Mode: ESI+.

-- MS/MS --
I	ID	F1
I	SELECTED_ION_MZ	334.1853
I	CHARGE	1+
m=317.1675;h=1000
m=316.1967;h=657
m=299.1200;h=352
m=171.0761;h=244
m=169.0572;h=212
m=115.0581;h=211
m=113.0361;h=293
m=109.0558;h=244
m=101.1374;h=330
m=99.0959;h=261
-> Tentative composition C15H28NO7+. A better scan would help confirm this. Some main peaks are unassigned, so the spectrum may be mixed. Observed at 7.8 min.

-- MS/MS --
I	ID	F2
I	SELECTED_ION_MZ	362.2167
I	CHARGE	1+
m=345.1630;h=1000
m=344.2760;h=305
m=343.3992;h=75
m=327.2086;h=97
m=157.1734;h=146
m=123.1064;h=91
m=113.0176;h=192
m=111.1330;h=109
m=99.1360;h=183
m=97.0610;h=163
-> Composition C17H32NO7+; not identified further. A better scan would help confirm this. Some main peaks are unassigned, so the spectrum may be mixed. Observed at 7.8 min.

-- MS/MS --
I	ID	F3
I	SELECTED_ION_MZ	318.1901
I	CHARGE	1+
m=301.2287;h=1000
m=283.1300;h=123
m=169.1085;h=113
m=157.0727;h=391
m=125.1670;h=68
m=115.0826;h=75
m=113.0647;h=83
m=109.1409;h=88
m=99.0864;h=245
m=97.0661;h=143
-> Composition C15H28NO6+; not identified further. A better scan would help confirm this. Some main peaks are unassigned, so the spectrum may be mixed. Observed at 7.8 min.

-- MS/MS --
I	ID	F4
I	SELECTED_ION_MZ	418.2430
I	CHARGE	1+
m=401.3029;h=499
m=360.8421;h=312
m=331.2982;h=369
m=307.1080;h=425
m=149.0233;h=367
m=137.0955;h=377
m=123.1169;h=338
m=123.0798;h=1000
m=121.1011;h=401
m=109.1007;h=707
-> Small ions: 123.1169 C9H15+, 121.1011 C9H13+, 109.1007 C8H13+. Observed at 7.8 min.

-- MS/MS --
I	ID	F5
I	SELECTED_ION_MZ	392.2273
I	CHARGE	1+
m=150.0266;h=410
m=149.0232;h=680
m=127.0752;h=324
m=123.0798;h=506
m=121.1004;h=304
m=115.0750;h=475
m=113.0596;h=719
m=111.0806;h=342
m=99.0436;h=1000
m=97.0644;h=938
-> Tentative composition C18H34NO8+. A better scan would help confirm this. Estimated probability 0.73. Observed at 7.9 min.
Fragment ions: 149.0232 = C8H5O3+; 127.0752 = C7H11O2+; 123.0798 = C8H11O+; 121.1004 = C9H13+; 115.0750 = C6H11O2+; 113.0596 = C6H9O2+; 111.0806 = C7H11O+; 99.0436 = C5H7O2+; 97.0644 = C6H9O+

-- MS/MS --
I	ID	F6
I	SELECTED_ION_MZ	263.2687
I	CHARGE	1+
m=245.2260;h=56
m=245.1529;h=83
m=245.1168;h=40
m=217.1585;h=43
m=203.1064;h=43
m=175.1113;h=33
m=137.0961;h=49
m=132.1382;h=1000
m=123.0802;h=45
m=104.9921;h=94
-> Tentative composition C14H35N2O2+. Estimated probability 0.74. Observed at 7.9 min.
Fragment ions: 132.1382 = C7H18NO+

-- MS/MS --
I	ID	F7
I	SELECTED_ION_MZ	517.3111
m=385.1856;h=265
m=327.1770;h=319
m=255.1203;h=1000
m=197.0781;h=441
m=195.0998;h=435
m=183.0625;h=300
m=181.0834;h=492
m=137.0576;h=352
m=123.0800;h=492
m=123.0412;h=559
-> Small ions: 123.0800 C8H11O+. Observed at 7.9 min.

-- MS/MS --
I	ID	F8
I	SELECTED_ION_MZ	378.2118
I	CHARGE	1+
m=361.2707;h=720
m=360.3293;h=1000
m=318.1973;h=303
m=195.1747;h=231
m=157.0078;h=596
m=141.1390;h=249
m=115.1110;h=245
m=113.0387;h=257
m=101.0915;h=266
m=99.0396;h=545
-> Small ions: 141.1390 C8H17N2+, 113.0387 C9H5+. Observed at 8.0 min.

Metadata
MS platform: LTQ Velos ETD
Sample: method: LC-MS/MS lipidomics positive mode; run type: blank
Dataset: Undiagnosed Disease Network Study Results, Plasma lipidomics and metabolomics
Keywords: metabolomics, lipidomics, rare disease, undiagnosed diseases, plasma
